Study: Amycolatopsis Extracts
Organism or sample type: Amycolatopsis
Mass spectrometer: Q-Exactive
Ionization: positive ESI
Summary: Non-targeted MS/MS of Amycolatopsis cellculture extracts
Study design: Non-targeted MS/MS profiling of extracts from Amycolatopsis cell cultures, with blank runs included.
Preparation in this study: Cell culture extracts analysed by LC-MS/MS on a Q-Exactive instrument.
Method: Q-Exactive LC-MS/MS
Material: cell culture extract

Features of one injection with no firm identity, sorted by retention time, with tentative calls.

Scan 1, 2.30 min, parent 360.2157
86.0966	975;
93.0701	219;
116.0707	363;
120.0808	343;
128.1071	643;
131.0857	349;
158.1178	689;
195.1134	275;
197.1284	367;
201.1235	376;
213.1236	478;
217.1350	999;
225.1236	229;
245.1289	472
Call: Fragments with one fitting formula: 131.0857 C10H11+, 120.0808 C8H10N+, 116.0707 C5H10NO2+, 93.0701 C7H9+, 86.0966 C5H12N+. Commonly read as 120.0808 (phenylalanine immonium), 86.0966 (leucine or isoleucine immonium), though other structures fit. No formula scored well. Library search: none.

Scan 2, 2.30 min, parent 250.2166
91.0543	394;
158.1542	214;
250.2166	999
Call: Ion C16H28NO+, likely [M]+ of C16H28NO; structure open. Likely class: Benzene and substituted derivatives. Estimated probability 0.86.
Peaks:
- 250.2166 = C16H28NO+ precursor
- 158.1542 = C9H20NO+
- 91.0543 = C7H7+
Candidates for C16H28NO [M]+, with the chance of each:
- 21% C[N+](C)(CCCCCCCO)Cc1ccccc1 (in silico)
- 79% other

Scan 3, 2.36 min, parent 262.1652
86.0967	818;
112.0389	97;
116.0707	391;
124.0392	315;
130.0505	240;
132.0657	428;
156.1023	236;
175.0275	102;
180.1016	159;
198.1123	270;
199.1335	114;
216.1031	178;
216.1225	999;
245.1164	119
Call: Ion C12H24NO5+, likely [M+H]+ of C12H23NO5; structure open. Estimated probability 0.82.
Peaks:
- 216.1225 = C10H18NO4+
- 199.1335 = C11H19O3+
- 198.1123 = C10H16NO3+
- 180.1016 = C10H14NO2+
- 156.1023 = C8H14NO2+
- 132.0657 = C5H10NO3+
- 130.0505 = C5H8NO3+
- 124.0392 = C6H6NO2+
- 116.0707 = C5H10NO2+
- 112.0389 = C5H6NO2+
- 86.0967 = C5H12N+

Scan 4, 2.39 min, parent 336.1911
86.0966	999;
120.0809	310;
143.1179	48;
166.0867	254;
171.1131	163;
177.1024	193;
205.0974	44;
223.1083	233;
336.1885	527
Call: Fragments with one fitting formula: 120.0809 C8H10N+, 86.0966 C5H12N+. Commonly read as 120.0809 (phenylalanine immonium), 86.0966 (leucine or isoleucine immonium), though other structures fit. Ranked ion formulas (unconfirmed): C17H26N3O4+ (score 0.10, explains 95%). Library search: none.

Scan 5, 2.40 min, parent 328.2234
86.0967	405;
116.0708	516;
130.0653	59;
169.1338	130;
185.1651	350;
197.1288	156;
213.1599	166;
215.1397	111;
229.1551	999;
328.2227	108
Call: Ion C16H30N3O4+, likely [M+H]+ of C16H29N3O4; structure open. Likely class: Carboxylic acids and derivatives. Estimated probability 1.00.
Peaks:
- 328.2227 = C16H30N3O4+ precursor
- 229.1551 = C11H21N2O3+
- 215.1397 = C10H19N2O3+
- 213.1599 = C11H21N2O2+
- 197.1288 = C10H17N2O2+
- 185.1651 = C10H21N2O+
- 169.1338 = C9H17N2O+
- 130.0653 = C9H8N+
- 116.0708 = C5H10NO2+
- 86.0967 = C5H12N+
Candidates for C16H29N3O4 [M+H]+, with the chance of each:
- 30% Val-Leu-Pro, CC(C)CC(NC(=O)C(N)C(C)C)C(=O)N1CCCC1C(=O)O
- 11% Val-Ile-Pro, CCC(C)C(NC(=O)C(N)C(C)C)C(=O)N1CCCC1C(=O)O
- 6% Diprotin B, CC(C)CC(NC(=O)C1CCCN1C(=O)C(N)C(C)C)C(=O)O
- 3% Leu-Val-Pro, CC(C)CC(N)C(=O)NC(C(=O)N1CCCC1C(=O)O)C(C)C
- 3% CCC(C)C(NC(=O)C1CCCN1C(=O)C(N)C(C)C)C(=O)O
- 47% other

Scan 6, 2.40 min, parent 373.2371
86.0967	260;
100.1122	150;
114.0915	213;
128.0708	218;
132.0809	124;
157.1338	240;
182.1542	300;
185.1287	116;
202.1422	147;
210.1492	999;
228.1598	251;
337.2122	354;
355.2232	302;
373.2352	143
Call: Fragments with one fitting formula: 132.0809 C9H10N+, 100.1122 C6H14N+, 86.0967 C5H12N+. Commonly read as 86.0967 (leucine or isoleucine immonium), though other structures fit. No formula scored well. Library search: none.

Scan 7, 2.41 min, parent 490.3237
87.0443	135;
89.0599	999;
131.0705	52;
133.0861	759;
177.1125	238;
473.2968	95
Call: Likely COCCOCCOCCOCCOCCOCCOCCOCCOCCOCCO (C21H44O11, [M+NH4]+). Likely class: Organooxygen compounds. Estimated probability 0.72.
Peaks:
- 473.2968 = C21H45O11+
- 177.1125 = C8H17O4+
- 133.0861 = C6H13O3+
- 131.0705 = C6H11O3+
- 89.0599 = C4H9O2+
- 87.0443 = C4H7O2+
Candidates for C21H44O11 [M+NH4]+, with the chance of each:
- 72% COCCOCCOCCOCCOCCOCCOCCOCCOCCOCCO
- 28% other

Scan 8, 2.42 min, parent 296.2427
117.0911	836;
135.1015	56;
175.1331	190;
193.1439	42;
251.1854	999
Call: Tentatively CCOCC(C)OCC(C)OCC(C)OCC(C)O (C14H30O5, [M+NH4]+). Likely class: Organooxygen compounds. Estimated probability 0.62.
Peaks:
- 251.1854 = C12H27O5+
- 193.1439 = C9H21O4+
- 135.1015 = C6H15O3+
- 117.0911 = C6H13O2+
Candidates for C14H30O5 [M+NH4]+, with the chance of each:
- 62% CCOCC(C)OCC(C)OCC(C)OCC(C)O
- 6% 2-[2-[2-(2-ethoxypropoxy)propoxy]propoxy]propan-1-ol, CCOC(C)COC(C)COC(C)COC(C)CO
- 32% other

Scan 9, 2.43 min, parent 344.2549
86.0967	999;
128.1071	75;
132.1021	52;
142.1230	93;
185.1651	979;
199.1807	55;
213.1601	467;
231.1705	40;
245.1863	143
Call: Tentatively Val-Leu-Ile, CCC(C)C(NC(=O)C(CC(C)C)NC(=O)C(N)C(C)C)C(=O)O or a related isomer (C17H33N3O4, [M+H]+). Likely class: Polypeptides. Estimated probability 0.51.
Peaks:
- 245.1863 = C12H25N2O3+
- 231.1705 = C11H23N2O3+
- 213.1601 = C11H21N2O2+
- 199.1807 = C11H23N2O+
- 185.1651 = C10H21N2O+
- 142.1230 = C8H16NO+
- 132.1021 = C6H14NO2+
- 128.1071 = C7H14NO+
- 86.0967 = C5H12N+

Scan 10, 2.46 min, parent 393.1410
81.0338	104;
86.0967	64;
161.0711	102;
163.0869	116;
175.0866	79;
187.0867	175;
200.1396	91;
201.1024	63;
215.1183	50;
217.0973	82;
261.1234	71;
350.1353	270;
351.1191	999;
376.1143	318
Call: Losses from the precursor: NH3 to 376.1143, HNCO to 350.1353. Ranked ion formulas (unconfirmed): C17H21N4O7+ (score 0.72, explains 97%); C18H25N4O2S2+ (score 0.15, explains 97%). Assuming C17H21N4O7+: main product ions: 376.1143 C17H18N3O7+, 351.1191 C16H19N2O7+, 350.1353 C16H20N3O6+, 261.1234 C14H17N2O3+, 217.0973 C12H13N2O2+, 215.1183 C13H15N2O+, 201.1024 C12H13N2O+, 187.0867 C11H11N2O+, 175.0866 C10H11N2O+, 163.0869 C9H11N2O+, 161.0711 C9H9N2O+, 86.0967 C5H12N+, 81.0338 C5H5O+. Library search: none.

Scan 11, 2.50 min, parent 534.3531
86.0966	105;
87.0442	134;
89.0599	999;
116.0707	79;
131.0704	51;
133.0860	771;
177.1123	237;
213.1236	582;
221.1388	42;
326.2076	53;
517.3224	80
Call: Ion formula probably C29H48N3O6+. Estimated probability 0.51.
Peaks:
- 326.2076 = C16H28N3O4+
- 213.1236 = C10H17N2O3+
- 131.0704 = C6H11O3+
- 116.0707 = C5H10NO2+
- 87.0442 = C4H7O2+
- 86.0966 = C5H12N+

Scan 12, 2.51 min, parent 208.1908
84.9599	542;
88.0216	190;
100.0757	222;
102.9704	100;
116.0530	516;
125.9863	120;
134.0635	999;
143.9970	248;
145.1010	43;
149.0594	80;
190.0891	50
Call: Ion formula probably C10H26NO3+. This spectrum alone may not be enough to confirm it. Much of the strong signal is not assigned to this ion.

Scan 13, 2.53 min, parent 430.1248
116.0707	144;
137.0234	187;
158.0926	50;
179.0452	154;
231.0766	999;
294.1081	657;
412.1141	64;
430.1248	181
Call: Ranked ion formulas (unconfirmed): C20H20N3O8+ (score 0.75, explains 100%). Top candidate: [M+H]+ of C20H19N3O8. Assuming C20H20N3O8+: fragments: 412.1141 C20H18N3O7+, 294.1081 C13H16N3O5+, 231.0766 C12H11N2O3+, 179.0452 C8H7N2O3+, 158.0926 C6H12N3O2+, 137.0234 C7H5O3+, 116.0707 C5H10NO2+. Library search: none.

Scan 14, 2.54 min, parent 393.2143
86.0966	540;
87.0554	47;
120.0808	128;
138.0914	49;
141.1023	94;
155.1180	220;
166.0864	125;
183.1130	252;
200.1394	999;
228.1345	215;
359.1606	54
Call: Tentatively Asn-Leu-Phe, CC(C)CC(NC(=O)C(N)CC(N)=O)C(=O)NC(Cc1ccccc1)C(=O)O or a related isomer (C19H28N4O5, [M+H]+). Estimated probability 0.53.
Peaks:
- 228.1345 = C10H18N3O3+
- 200.1394 = C9H18N3O2+
- 183.1130 = C9H15N2O2+
- 166.0864 = C9H12NO2+
- 155.1180 = C8H15N2O+
- 141.1023 = C7H13N2O+
- 138.0914 = C8H12NO+
- 120.0808 = C8H10N+
- 87.0554 = C3H7N2O+
- 86.0966 = C5H12N+
Candidates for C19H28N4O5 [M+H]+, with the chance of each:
- 6% Asn-Ile-Phe, CCC(C)C(NC(=O)C(N)CC(N)=O)C(=O)NC(Cc1ccccc1)C(=O)O
- 5% Asn-Leu-Phe, CC(C)CC(NC(=O)C(N)CC(N)=O)C(=O)NC(Cc1ccccc1)C(=O)O
- 89% other

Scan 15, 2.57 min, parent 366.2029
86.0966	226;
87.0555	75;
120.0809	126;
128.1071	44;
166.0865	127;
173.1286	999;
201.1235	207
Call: Tentatively Ser-Leu-Phe, CC(C)CC(NC(=O)C(N)CO)C(=O)NC(Cc1ccccc1)C(=O)O or a related isomer (C18H27N3O5, [M+H]+). Likely class: Polypeptides. Estimated probability 0.53.
Peaks:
- 201.1235 = C9H17N2O3+
- 173.1286 = C8H17N2O2+
- 166.0865 = C9H12NO2+
- 128.1071 = C7H14NO+
- 120.0809 = C8H10N+
- 87.0555 = C3H7N2O+
- 86.0966 = C5H12N+
Candidates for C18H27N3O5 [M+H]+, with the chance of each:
- 26% Ser-Leu-Phe, CC(C)CC(NC(=O)C(N)CO)C(=O)NC(Cc1ccccc1)C(=O)O
- 7% Ser-Ile-Phe, CCC(C)C(NC(=O)C(N)CO)C(=O)NC(Cc1ccccc1)C(=O)O
- 67% other

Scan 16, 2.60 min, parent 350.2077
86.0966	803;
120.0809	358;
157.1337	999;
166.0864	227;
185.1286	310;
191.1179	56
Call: [M+H]+ of C18H27N3O4; probably Ile-Ala-Phe, CCC(C)C(N)C(=O)NC(C)C(=O)NC(Cc1ccccc1)C(=O)O or a near isomer. Likely class: Polypeptides. Estimated probability 0.72.
Peaks:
- 191.1179 = C11H15N2O+
- 185.1286 = C9H17N2O2+
- 166.0864 = C9H12NO2+
- 157.1337 = C8H17N2O+
- 120.0809 = C8H10N+
- 86.0966 = C5H12N+
Candidates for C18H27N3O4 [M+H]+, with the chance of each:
- 72% Ile-Ala-Phe, CCC(C)C(N)C(=O)NC(C)C(=O)NC(Cc1ccccc1)C(=O)O
- 6% Leu-Ala-Phe, CC(C)CC(N)C(=O)NC(C)C(=O)NC(Cc1ccccc1)C(=O)O
- 22% other

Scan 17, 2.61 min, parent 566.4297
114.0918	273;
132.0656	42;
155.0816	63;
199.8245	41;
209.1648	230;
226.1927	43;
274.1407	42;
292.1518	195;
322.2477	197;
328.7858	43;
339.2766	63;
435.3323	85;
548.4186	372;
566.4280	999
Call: Tentatively O=C1CCCCCNC(=O)CCCCCNC(=O)CCCCCNC(=O)CCCCCNC(=O)CCCCCN1 (C30H55N5O5, [M+H]+). Estimated probability 0.52.
Peaks:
- 566.4280 = C30H56N5O5+ precursor
- 548.4186 = C30H54N5O4+
- 435.3323 = C24H43N4O3+
- 339.2766 = C18H35N4O2+
- 322.2477 = C18H32N3O2+
- 292.1518 = C14H20N4O3+•
- 274.1407 = C11H20N3O5+
- 226.1927 = C12H24N3O+
- 209.1648 = C12H21N2O+
- 155.0816 = C7H11N2O2+
- 132.0656 = C5H10NO3+
- 114.0918 = C6H12NO+
Candidates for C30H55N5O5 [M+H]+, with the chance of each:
- 52% O=C1CCCCCNC(=O)CCCCCNC(=O)CCCCCNC(=O)CCCCCNC(=O)CCCCCN1
- 48% other

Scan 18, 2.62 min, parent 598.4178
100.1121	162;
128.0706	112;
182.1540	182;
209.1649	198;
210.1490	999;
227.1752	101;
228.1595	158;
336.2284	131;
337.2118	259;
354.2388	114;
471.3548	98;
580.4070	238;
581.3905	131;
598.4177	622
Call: Ion C30H56N5O7+, likely [M+H]+ of C30H55N5O7; structure open. Estimated probability 0.89.
Peaks:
- 598.4177 = C30H56N5O7+ precursor
- 581.3905 = C30H53N4O7+
- 580.4070 = C30H54N5O6+
- 471.3548 = C24H47N4O5+
- 354.2388 = C18H32N3O4+
- 337.2118 = C18H29N2O4+
- 336.2284 = C18H30N3O3+
- 228.1595 = C12H22NO3+
- 227.1752 = C12H23N2O2+
- 210.1490 = C12H20NO2+
- 209.1649 = C12H21N2O+
- 182.1540 = C11H20NO+
- 128.0706 = C6H10NO2+
- 100.1121 = C6H14N+

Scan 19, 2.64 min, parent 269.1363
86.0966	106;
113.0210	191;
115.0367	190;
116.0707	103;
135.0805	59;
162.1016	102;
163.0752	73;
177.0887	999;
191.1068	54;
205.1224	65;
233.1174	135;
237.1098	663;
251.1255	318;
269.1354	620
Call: Losses from the precursor: H2O to 251.1255, CH4O to 237.1098. Fragments with one fitting formula: 116.0707 C5H10NO2+, 86.0966 C5H12N+. No formula scored well. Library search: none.

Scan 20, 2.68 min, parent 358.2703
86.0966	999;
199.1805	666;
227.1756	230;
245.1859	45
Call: Ion C18H36N3O4+, likely [M+H]+ of C18H35N3O4; structure open. Estimated probability 0.99.
Peaks:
- 245.1859 = C12H25N2O3+
- 227.1756 = C12H23N2O2+
- 199.1805 = C11H23N2O+
- 86.0966 = C5H12N+
Candidates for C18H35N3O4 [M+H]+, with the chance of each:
- 15% Leu-leu-leu, CC(C)CC(N)C(=O)NC(CC(C)C)C(=O)NC(CC(C)C)C(=O)O
- 4% Ile-Ile-Ile, CCC(C)C(N)C(=O)NC(C(=O)NC(C(=O)O)C(C)CC)C(C)CC
- 81% other

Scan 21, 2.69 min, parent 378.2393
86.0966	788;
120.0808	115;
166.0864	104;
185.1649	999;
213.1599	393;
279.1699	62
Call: Tentatively Ile-Val-Phe, CCC(C)C(N)C(=O)NC(C(=O)NC(Cc1ccccc1)C(=O)O)C(C)C or a related isomer (C20H31N3O4, [M+H]+). Estimated probability 0.52.
Peaks:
- 279.1699 = C15H23N2O3+
- 213.1599 = C11H21N2O2+
- 185.1649 = C10H21N2O+
- 166.0864 = C9H12NO2+
- 120.0808 = C8H10N+
- 86.0966 = C5H12N+
Candidates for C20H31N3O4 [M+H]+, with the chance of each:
- 13% Ile-Val-Phe, CCC(C)C(N)C(=O)NC(C(=O)NC(Cc1ccccc1)C(=O)O)C(C)C
- 10% Leu-Val-Phe, CC(C)CC(N)C(=O)NC(C(=O)NC(Cc1ccccc1)C(=O)O)C(C)C
- 7% Val-Leu-Phe, CC(C)CC(NC(=O)C(N)C(C)C)C(=O)NC(Cc1ccccc1)C(=O)O
- 6% Val-Ile-Phe, CCC(C)C(NC(=O)C(N)C(C)C)C(=O)NC(Cc1ccccc1)C(=O)O
- 64% other

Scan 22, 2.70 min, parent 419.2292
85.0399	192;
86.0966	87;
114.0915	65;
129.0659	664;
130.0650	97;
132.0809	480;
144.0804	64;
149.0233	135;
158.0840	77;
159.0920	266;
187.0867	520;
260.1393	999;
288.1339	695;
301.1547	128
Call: Tentatively CCC(C)C(NC(=O)C(Cc1c[nH]c2ccccc12)NC(=O)C(N)C(C)O)C(=O)O or a related isomer (C21H30N4O5, [M+H]+). Likely class: Polypeptides. Estimated probability 0.52.
Peaks:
- 301.1547 = C17H21N2O3+
- 288.1339 = C15H18N3O3+
- 260.1393 = C14H18N3O2+
- 187.0867 = C11H11N2O+
- 159.0920 = C10H11N2+
- 149.0233 = C8H5O3+
- 144.0804 = C10H10N+
- 132.0809 = C9H10N+
- 130.0650 = C9H8N+
- 129.0659 = C5H9N2O2+
- 114.0915 = C6H12NO+
- 86.0966 = C5H12N+
- 85.0399 = C3H5N2O+

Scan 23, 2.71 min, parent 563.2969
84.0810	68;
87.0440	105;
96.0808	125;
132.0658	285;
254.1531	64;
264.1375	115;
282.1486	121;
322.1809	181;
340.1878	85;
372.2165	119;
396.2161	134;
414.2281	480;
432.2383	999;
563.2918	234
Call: Ion formula probably C29H43N2O9+. Estimated probability 0.80.
Peaks:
- 563.2918 = C29H43N2O9+ precursor
- 432.2383 = C24H34NO6+
- 414.2281 = C24H32NO5+
- 396.2161 = C24H30NO4+
- 372.2165 = C22H30NO4+
- 322.1809 = C21H24NO2+
- 282.1486 = C18H20NO2+
- 264.1375 = C18H18NO+
- 254.1531 = C17H20NO+
- 132.0658 = C5H10NO3+
- 96.0808 = C6H10N+
- 87.0440 = C4H7O2+
- 84.0810 = C5H10N+

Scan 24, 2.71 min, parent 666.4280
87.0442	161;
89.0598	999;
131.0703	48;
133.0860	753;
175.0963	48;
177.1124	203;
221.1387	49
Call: Ion C29H64NO15+, likely [M+NH4]+ of C29H60O15; structure open. Likely class: Organooxygen compounds. Estimated probability 0.83.
Peaks:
- 221.1387 = C10H21O5+
- 177.1124 = C8H17O4+
- 175.0963 = C8H15O4+
- 133.0860 = C6H13O3+
- 131.0703 = C6H11O3+
- 89.0598 = C4H9O2+
- 87.0442 = C4H7O2+
Candidates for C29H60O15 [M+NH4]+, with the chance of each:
- 16% COCCOCCOCCOCCOCCOCCOCCOCCOCCOCCOCCOCCOCCOCCO
- 6% OCCOCCOCCOCCOCCOCCOCCCOCCOCCOCCOCCOCCOCCOCCO (in silico)
- 78% other

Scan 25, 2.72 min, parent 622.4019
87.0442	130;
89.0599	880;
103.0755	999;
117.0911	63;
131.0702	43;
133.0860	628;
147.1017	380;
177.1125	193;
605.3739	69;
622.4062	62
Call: Tentatively COCCOCCOCCOCCOCCOCCOCCOCCOCCOCCOCCOCCOCCO (C27H56O14, [M+NH4]+). Likely class: Organooxygen compounds. Estimated probability 0.65.
Peaks:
- 622.4062 = C27H60NO14+ precursor
- 605.3739 = C27H57O14+
- 177.1125 = C8H17O4+
- 147.1017 = C7H15O3+
- 133.0860 = C6H13O3+
- 131.0702 = C6H11O3+
- 117.0911 = C6H13O2+
- 103.0755 = C5H11O2+
- 89.0599 = C4H9O2+
- 87.0442 = C4H7O2+
Candidates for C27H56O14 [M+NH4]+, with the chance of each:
- 65% COCCOCCOCCOCCOCCOCCOCCOCCOCCOCCOCCOCCOCCO
- 35% other

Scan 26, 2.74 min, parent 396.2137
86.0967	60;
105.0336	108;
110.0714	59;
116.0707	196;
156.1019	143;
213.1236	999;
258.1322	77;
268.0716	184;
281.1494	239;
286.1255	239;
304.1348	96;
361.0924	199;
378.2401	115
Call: Ion C19H30N3O6+, likely [M+H]+ of C19H29N3O6; structure open. Estimated probability 0.81.
Peaks:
- 281.1494 = C14H21N2O4+
- 213.1236 = C10H17N2O3+
- 156.1019 = C8H14NO2+
- 116.0707 = C5H10NO2+
- 110.0714 = C5H8N3+
- 105.0336 = C7H5O+
- 86.0967 = C5H12N+
Candidates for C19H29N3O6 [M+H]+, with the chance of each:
- 11% CCC=CC(=O)NC(C(=O)N1CCCC1C(=O)N1CCCC1C(=O)O)C(C)O (in silico)
- 89% other

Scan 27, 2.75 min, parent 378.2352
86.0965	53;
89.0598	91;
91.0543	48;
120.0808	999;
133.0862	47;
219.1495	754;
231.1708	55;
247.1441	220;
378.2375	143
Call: Fragments with one fitting formula: 120.0808 C8H10N+, 89.0598 C4H9O2+, 86.0965 C5H12N+. Commonly read as 120.0808 (phenylalanine immonium), though other structures fit. No formula scored well. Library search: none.

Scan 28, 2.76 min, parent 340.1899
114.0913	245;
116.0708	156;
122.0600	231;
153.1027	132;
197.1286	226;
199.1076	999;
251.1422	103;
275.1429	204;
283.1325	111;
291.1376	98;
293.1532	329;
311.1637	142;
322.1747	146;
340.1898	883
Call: Fragments with one fitting formula: 153.1027 C8H13N2O+, 116.0708 C5H10NO2+. No formula scored well. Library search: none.

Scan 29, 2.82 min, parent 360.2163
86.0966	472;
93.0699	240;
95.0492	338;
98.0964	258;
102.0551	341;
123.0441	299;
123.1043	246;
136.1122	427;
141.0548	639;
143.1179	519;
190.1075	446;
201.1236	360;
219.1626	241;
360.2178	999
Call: Ion formula probably C21H30NO4+. A better scan would help confirm this. Estimated probability 0.77.
Peaks:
- 360.2178 = C21H30NO4+ precursor
- 219.1626 = C14H21NO+•
- 190.1075 = C8H16NO4+
- 141.0548 = C7H9O3+
- 136.1122 = C9H14N+
- 123.0441 = C7H7O2+
- 102.0551 = C4H8NO2+
- 98.0964 = C6H12N+
- 95.0492 = C6H7O+
- 93.0699 = C7H9+
- 86.0966 = C5H12N+
